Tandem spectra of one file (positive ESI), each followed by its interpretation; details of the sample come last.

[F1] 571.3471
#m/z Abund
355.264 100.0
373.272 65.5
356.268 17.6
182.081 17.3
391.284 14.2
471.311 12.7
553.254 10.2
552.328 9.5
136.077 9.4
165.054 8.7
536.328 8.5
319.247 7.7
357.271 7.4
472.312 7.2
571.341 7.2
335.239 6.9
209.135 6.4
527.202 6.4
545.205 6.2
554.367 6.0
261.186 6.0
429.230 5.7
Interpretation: Best ion formula, uncertain: C30H51O10+. A better scan would help confirm this. tR 4.9 min.

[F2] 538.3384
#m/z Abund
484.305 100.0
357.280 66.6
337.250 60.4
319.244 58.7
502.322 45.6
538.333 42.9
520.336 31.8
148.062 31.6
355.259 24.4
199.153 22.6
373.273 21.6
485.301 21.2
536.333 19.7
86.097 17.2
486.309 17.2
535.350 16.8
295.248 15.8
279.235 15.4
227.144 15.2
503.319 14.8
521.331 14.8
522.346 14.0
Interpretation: [M+H]+ of C29H47NO8; a weak lead is Glu-CA, CC(CCC(=O)NC(CCC(=O)O)C(=O)O)C1CCC2C3C(O)CC4CC(O)CCC4(C)C3CC(O)C12C or something close to it. tR 4.9 min.
Peak assignments: 86.097 C5H12N+; 148.062 C5H10NO4+; 227.144 C16H19O+; 279.235 C18H31O2+; 357.280 C24H37O2+; 373.273 C24H37O3+; 484.305 C29H42NO5+ (loss of 3 H2O); 502.322 C29H44NO6+ (loss of 2 H2O); 538.333 precursor
Candidates for C29H47NO8 [M+H]+, with the chance of each: 9% Glu-CA, CC(CCC(=O)NC(CCC(=O)O)C(=O)O)C1CCC2C3C(O)CC4CC(O)CCC4(C)C3CC(O)C12C; 3% CC(CCC(=O)O)C1CCC2C3C(O)CC4CC(OC(=O)CCC(N)C(=O)O)CCC4(C)C3CC(O)C12C; 88% not listed

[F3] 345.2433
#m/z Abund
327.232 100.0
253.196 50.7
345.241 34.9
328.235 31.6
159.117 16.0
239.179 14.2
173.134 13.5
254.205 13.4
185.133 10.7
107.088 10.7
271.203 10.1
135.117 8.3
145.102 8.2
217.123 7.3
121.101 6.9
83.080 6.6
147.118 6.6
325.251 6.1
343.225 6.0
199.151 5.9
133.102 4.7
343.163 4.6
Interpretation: Ion C22H33O3+, likely [M+H-2H2O]+ of C22H36O5; structure open. tR 4.9 min.
Peak assignments: 121.101 C9H13+; 133.102 C10H13+; 135.117 C10H15+; 145.102 C11H13+; 147.118 C11H15+; 159.117 C12H15+; 173.134 C13H17+; 185.133 C14H17+; 217.123 C14H17O2+; 239.179 C18H23+; 253.196 C19H25+ (loss of C3H8O3); 327.232 C22H31O2+ (loss of H2O); 345.241 precursor
Candidates for C22H36O5 [M+H-2H2O]+, with the chance of each: 8% Bisnorcholic acid, CC(C(=O)O)C1CCC2C3C(O)CC4CC(O)CCC4(C)C3CC(O)C12C; 7% Dinoravicholic acid, CC(C(=O)O)C1C(O)CC2C3C(O)CC4CC(O)CCC4(C)C3CCC21C; 85% not listed

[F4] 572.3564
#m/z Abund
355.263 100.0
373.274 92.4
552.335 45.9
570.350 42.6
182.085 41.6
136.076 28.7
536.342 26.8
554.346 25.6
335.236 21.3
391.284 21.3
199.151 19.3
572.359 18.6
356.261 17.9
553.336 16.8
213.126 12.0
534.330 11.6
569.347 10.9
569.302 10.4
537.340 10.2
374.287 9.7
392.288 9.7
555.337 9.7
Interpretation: Likely CC(CCC(=O)O)C1CCC2C3C(O)CC4CC(NC(Cc5ccc(O)cc5)C(=O)O)CCC4(C)C3CC(O)C12C or a close isomer (C33H49NO7, [M+H]+). Class: Steroids and steroid derivatives. A better scan would help confirm this. tR 5.0 min.
Peak assignments: 136.076 C8H10NO+; 213.126 C15H17O+; 335.236 C24H31O+; 355.263 C24H35O2+; 356.261 C23H34NO2+; 373.274 C24H37O3+; 374.287 C27H36N+; 391.284 C24H39O4+; 536.342 C33H46NO5+ (loss of 2 H2O); 554.346 C33H48NO6+ (loss of H2O); 555.337 C33H47O7+ (loss of NH3); 572.359 precursor
Candidates for C33H49NO7 [M+H]+, with the chance of each: 42% CC(CCC(=O)O)C1CCC2C3C(O)CC4CC(NC(Cc5ccc(O)cc5)C(=O)O)CCC4(C)C3CC(O)C12C; 5% CC(CCC(=O)O)C1CCC2C3C(O)CC4CC(NC(Cc5ccc(O)c(O)c5)C(=O)O)CCC4(C)C3CCC12C; 53% not listed

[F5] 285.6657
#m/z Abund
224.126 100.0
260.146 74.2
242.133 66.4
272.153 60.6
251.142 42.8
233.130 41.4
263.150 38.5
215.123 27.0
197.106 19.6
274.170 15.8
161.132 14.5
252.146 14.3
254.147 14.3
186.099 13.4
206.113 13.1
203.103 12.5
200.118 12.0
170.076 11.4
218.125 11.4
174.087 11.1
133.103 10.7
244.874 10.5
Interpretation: Not annotated. tR 5.0 min.

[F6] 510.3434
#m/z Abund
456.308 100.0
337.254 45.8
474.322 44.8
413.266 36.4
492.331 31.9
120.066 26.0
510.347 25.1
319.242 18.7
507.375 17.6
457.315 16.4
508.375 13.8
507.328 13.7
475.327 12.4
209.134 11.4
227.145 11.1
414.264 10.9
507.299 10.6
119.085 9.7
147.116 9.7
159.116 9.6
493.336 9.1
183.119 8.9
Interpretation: Likely Thr-CA, CC(O)C(NC(=O)CCC(C)C1CCC2C3C(O)CC4CC(O)CCC4(C)C3CC(O)C12C)C(=O)O or a close isomer (C28H47NO7, [M+H]+). Class: Steroids and steroid derivatives. tR 5.0 min.
Peak assignments: 119.085 C9H11+; 120.066 C4H10NO3+; 147.116 C11H15+; 159.116 C12H15+; 183.119 C14H15+; 209.134 C16H17+; 227.145 C16H19O+; 413.266 C26H37O4+ (loss of C2H11NO3); 414.264 C25H36NO4+ (loss of C3H12O3); 457.315 C25H45O7+ (loss of C3H3N); 474.322 C28H44NO5+ (loss of 2 H2O); 492.331 C28H46NO6+ (loss of H2O); 510.347 precursor

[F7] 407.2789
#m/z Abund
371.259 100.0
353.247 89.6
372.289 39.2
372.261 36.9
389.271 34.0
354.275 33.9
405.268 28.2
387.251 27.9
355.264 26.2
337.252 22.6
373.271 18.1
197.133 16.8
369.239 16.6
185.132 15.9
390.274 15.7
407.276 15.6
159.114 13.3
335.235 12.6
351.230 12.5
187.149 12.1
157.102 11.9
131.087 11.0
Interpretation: Ion C24H39O5+, likely [M+H]+ of C24H38O5; structure open. tR 5.0 min.
Peak assignments: 131.087 C10H11+; 157.102 C12H13+; 185.132 C14H17+; 187.149 C14H19+; 197.133 C15H17+; 335.235 C24H31O+ (loss of H8O4); 353.247 C24H33O2+ (loss of 3 H2O); 371.259 C24H35O3+ (loss of 2 H2O); 389.271 C24H37O4+ (loss of H2O); 407.276 precursor
Candidates for C24H38O5 [M+H]+, with the chance of each: 23% 3-Dehydrocholic acid, CC(CCC(=O)O)C1CCC2C3C(O)CC4CC(=O)CCC4(C)C3CC(O)C12C; 77% not listed

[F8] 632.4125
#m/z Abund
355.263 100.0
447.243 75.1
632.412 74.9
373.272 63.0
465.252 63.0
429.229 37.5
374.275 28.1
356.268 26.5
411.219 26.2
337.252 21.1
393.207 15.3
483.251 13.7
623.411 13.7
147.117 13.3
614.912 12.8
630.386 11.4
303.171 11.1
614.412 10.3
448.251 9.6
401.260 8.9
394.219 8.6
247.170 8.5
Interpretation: Best ion formula, uncertain: C36H58NO8+. A better scan would help confirm this. tR 5.0 min.
Peak assignments: 147.117 C11H15+; 247.170 C16H23O2+; 337.252 C24H33O+; 355.263 C24H35O2+; 373.272 C24H37O3+; 429.229 C25H33O6+; 447.243 C25H35O7+; 465.252 C25H37O8+; 614.412 C36H56NO7+ (loss of H2O); 632.412 precursor

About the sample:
Organism or sample type: Mus musculus
Acquired on: maXis
Study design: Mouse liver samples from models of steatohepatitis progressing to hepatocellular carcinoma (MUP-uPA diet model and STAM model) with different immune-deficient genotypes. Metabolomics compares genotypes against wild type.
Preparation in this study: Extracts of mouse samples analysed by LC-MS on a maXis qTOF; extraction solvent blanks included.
Genotype: Cd8a knockout
Model: STAM
Data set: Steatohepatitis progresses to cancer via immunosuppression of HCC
Keywords: HCC, NAFLD, NASH
